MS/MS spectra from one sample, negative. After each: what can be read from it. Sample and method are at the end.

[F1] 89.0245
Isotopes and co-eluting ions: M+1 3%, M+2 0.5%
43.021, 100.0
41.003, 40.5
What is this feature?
Tentative composition C3H5O3-. This scan alone may not settle the call. Eluted at 229 s.

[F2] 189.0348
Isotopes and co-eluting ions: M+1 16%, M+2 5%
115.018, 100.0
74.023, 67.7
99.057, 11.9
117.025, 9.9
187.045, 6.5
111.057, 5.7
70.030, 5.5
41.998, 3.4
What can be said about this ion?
Low-mass fragments fit 111.057 C5H7N2O-, 99.057 C4H7N2O-, 70.030 C3H4NO-. No formula scored well. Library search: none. Eluted at 230 s.

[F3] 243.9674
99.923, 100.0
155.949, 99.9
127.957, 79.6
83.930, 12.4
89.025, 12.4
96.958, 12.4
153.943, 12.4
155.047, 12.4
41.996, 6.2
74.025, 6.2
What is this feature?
Likely inorganic or metal-containing ion. Confidence 0.80. The spectrum may be mixed. Eluted at 230 s.

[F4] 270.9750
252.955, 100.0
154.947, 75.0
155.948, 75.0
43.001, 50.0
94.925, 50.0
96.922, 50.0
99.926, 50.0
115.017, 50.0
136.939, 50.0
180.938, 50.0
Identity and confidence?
Likely inorganic or metal-containing ion. Confidence 0.65. Eluted at 230 s.

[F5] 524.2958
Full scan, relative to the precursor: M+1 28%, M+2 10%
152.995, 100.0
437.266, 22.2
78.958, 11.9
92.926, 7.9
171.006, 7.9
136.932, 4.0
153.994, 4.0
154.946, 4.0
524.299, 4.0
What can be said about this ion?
Probably LPS 18:0, C24H48NO9P, as [M-H]-. Confidence 0.85. Eluted at 230 s.
Peak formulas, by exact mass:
  78.958 O3P-
  152.995 C3H6O5P-
  171.006 C3H8O6P-
  437.266 C21H42O7P-
  524.299 C24H47NO9P- (precursor)

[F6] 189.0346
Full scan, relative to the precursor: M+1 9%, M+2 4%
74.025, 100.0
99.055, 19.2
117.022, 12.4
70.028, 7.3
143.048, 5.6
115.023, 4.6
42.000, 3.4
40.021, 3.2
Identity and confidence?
Low-mass fragments fit 74.025 C2H4NO2-. Possible markers: 74.025 (glycinate). Formula candidates: C6H9N2O3S- (score 0.28, explains 46%). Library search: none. Eluted at 230 s.

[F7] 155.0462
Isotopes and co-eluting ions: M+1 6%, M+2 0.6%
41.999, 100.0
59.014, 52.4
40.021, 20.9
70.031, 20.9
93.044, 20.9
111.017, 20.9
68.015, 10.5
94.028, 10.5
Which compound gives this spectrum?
Tentative composition C6H7N2O3-. This scan alone may not settle the call. Confidence 0.72. Eluted at 231 s.
Peak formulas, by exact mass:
  41.999 CNO-
  59.014 C2H3O2-
  68.015 C3H2NO-

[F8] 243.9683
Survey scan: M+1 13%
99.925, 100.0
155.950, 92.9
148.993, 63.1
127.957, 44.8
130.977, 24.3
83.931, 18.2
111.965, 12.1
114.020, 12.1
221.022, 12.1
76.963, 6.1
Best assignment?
Likely inorganic or metal-containing ion. Confidence 0.80. Eluted at 231 s.

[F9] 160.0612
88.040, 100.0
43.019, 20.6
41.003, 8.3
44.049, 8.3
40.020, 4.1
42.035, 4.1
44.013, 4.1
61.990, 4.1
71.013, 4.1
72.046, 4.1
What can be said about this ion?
[M-H]- of C6H11NO4; best candidate, uncertain: 2-(2-hydroxypropanoylamino)propanoic acid, CC(O)C(=O)NC(C)C(=O)O. Likely class: Carboxylic acids and derivatives. Confidence 0.55. Eluted at 232 s.
Peak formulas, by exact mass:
  40.020 C2H2N-
  41.003 C2HO-
  42.035 C2H4N-
  43.019 C2H3O-
  44.013 CH2NO-
  71.013 C3H3O2-
  72.046 C3H6NO-
  88.040 C3H6NO2-
Structure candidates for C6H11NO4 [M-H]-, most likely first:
  2-(2-hydroxypropanoylamino)propanoic acid, CC(O)C(=O)NC(C)C(=O)O: 55%
  other: 45%

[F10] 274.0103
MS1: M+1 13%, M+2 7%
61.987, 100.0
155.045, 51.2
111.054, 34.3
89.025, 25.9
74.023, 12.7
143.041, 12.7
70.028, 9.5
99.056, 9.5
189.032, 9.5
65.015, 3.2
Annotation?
Low-mass fragments fit 74.023 C2H4NO2-. No formula scored well. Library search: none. Eluted at 232 s.

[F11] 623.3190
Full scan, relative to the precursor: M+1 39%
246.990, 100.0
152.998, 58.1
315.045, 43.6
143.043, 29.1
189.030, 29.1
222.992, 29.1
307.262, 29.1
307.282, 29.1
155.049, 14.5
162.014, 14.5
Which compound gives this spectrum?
Tentative composition C29H52O12P-. This scan alone may not settle the call. Eluted at 232 s.

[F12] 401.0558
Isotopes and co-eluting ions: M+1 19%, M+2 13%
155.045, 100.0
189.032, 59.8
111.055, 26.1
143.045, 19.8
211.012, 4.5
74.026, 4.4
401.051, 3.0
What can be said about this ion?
Tentative composition C23H14O5P-. May be an in-source fragment. Some main peaks are unassigned, so the spectrum may be mixed. Eluted at 233 s.

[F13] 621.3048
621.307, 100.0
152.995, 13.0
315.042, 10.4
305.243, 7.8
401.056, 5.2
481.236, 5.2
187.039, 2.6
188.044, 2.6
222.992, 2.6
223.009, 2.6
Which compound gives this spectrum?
Tentatively the lipid LPI 20:3 (C29H51O12P, [M-H]-). Confidence 0.52. Eluted at 233 s.
Peak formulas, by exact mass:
  152.995 C3H6O5P-
  187.039 C11H7O3-
  223.009 C6H7O9-
  621.307 C29H50O12P- (precursor)

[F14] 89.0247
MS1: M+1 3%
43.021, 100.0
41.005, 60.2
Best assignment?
Tentative composition C3H5O3-. This scan alone may not settle the call. Eluted at 233 s.

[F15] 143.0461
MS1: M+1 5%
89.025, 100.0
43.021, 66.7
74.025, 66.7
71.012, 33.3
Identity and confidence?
Tentative composition C5H7N2O3-. May be an in-source fragment. Confidence 0.53. Eluted at 233 s.
Peak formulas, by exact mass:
  74.025 C2H4NO2-
  89.025 C3H5O3-

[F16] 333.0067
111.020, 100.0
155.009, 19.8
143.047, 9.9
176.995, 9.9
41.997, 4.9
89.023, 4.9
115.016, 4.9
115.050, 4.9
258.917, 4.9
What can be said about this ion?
Formula candidates: C10H10ClN4O5S- (score 0.17, explains 93%). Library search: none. Eluted at 234 s.

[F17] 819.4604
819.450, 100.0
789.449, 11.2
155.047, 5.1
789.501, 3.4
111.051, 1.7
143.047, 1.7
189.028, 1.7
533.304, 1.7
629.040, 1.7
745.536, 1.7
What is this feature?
Losses from the precursor: CH2O to 789.449. No formula scored well. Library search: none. Eluted at 234 s.

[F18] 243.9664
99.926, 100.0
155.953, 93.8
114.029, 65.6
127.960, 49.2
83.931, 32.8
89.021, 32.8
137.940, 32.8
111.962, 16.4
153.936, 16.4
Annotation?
Likely inorganic or metal-containing ion. Confidence 0.80. Eluted at 234 s.

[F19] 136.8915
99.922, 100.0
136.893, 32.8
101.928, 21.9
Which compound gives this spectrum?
Likely inorganic or metal-containing ion. This scan alone may not settle the call. Confidence 0.77. Eluted at 235 s.

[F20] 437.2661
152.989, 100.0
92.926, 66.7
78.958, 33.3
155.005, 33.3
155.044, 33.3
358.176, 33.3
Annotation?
Tentative composition C21H42O7P-. Eluted at 235 s.

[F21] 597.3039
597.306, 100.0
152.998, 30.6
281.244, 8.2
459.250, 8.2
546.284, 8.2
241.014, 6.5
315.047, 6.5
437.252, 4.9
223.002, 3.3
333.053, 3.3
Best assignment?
Composition C27H50O12P-; not identified further. Eluted at 235 s.

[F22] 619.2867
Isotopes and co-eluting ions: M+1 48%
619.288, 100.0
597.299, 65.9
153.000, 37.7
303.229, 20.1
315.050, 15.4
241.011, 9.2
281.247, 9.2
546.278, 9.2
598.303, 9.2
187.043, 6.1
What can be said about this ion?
Composition C27H49NaO12P-; not identified further. This ion alone may not settle the call. Eluted at 235 s.

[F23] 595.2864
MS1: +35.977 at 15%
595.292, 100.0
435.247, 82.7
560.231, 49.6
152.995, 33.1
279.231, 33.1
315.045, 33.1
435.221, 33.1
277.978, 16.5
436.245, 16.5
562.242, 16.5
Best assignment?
Tentatively the lipid LPI 18:2 (C27H49O12P, [M-H]-). This scan alone may not settle the call. Confidence 0.70. Eluted at 236 s.
Peak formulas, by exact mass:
  152.995 C3H6O5P-
  279.231 C18H31O2-
  435.247 C21H40O7P-
  595.292 C27H48O12P- (precursor)

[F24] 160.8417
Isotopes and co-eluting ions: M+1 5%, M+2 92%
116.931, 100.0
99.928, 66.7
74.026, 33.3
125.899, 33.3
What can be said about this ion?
Likely inorganic or metal-containing ion. Confidence 0.80. Eluted at 236 s.

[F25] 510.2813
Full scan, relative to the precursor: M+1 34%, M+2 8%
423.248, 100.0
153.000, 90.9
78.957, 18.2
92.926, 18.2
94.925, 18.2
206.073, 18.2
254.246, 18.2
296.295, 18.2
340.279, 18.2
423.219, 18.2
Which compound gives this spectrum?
Composition C23H45NO9P-; not identified further. Eluted at 237 s.

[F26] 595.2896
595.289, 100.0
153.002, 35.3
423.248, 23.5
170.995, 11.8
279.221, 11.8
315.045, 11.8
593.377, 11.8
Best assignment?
Tentative composition C27H48O12P-. Eluted at 237 s.

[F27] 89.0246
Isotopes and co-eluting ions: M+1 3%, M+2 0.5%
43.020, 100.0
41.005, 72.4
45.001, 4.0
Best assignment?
Composition C3H5O3-; not identified further. This scan alone may not settle the call. Confidence 0.90. Eluted at 237 s.
Peak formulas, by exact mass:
  43.020 C2H3O-

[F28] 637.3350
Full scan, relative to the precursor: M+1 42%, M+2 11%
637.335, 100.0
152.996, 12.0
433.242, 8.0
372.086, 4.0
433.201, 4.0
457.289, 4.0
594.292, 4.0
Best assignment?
Probably LPI 21:2, C30H55O12P, as [M-H]-. This scan alone may not settle the call. Confidence 0.78. Eluted at 238 s.
Peak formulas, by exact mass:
  152.996 C3H6O5P-
  433.201 C20H34O8P-
  433.242 C21H37O9-
  457.289 C28H42O3P-
  637.335 C30H54O12P- (precursor)

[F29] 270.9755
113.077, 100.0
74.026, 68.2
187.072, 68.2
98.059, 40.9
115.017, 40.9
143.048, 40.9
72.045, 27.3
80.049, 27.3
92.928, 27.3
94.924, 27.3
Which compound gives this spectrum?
No formula scored well. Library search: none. Eluted at 239 s.

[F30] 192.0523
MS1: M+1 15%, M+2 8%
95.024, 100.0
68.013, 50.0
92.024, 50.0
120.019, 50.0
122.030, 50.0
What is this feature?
Likely formula C7H7N5O2 ([M-H]-, ion C7H6N5O2-). Confidence 0.80. Eluted at 240 s.
Peak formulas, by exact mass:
  95.024 C4H3N2O-
Structure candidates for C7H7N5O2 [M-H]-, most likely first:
  6-(hydroxymethyl)-2-imino-1H-pteridin-4-ol, N=c1nc(O)c2nc(CO)cnc2[nH]1: 49%
  other: 51%

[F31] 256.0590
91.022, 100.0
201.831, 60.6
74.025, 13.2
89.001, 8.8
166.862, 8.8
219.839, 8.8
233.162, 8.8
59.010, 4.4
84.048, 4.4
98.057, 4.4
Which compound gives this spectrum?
Tentative composition C8H15ClNO6-. This scan alone may not settle the call. Some main peaks are unassigned, so the spectrum may be mixed. Eluted at 240 s.

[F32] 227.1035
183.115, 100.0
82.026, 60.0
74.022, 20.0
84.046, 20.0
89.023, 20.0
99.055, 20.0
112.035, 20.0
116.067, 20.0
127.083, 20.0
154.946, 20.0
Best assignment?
Tentative composition C10H15N2O4-. This scan alone may not settle the call. Eluted at 240 s.

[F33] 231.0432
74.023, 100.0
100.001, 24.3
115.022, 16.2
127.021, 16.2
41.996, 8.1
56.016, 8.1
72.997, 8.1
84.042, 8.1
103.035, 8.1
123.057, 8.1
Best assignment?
Likely formula C8H12N2O4S ([M-H]-, ion C8H11N2O4S-). Likely class: Carboxylic acids and derivatives. This scan alone may not settle the call. Confidence 0.84. Eluted at 240 s.
Peak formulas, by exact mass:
  74.023 C2H4NO2-
  115.022 C5H7OS-
  123.057 C6H7N2O-
  127.021 C6H7OS-

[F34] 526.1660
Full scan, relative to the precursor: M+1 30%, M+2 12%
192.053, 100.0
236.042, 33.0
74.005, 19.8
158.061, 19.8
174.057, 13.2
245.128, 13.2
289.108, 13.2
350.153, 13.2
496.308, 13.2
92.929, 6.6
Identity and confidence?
Likely formula C26H29N3O7S ([M-H]-, ion C26H28N3O7S-). Likely class: Peptidomimetics. Confidence 0.88. Eluted at 241 s.
Peak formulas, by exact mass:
  158.061 C10H8NO-
  174.057 C10H8NO2-
  245.128 C14H17N2O2-
Structure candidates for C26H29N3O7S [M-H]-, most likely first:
  CC1(C)SC(C(NC(=O)Cc2ccccc2)C(=O)O)N(C(=O)CNC(=O)Cc2ccccc2)C1C(=O)O: 26%
  other: 74%

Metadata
Source: Homo sapiens
Acquired on: ABI Sciex 6600 TripleTOF
Study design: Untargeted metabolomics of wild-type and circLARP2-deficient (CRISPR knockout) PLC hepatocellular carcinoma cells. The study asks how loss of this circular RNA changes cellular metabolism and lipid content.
Material: Cultured cells
Strain: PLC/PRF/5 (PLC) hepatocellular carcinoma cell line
Genotype: wild type
Sample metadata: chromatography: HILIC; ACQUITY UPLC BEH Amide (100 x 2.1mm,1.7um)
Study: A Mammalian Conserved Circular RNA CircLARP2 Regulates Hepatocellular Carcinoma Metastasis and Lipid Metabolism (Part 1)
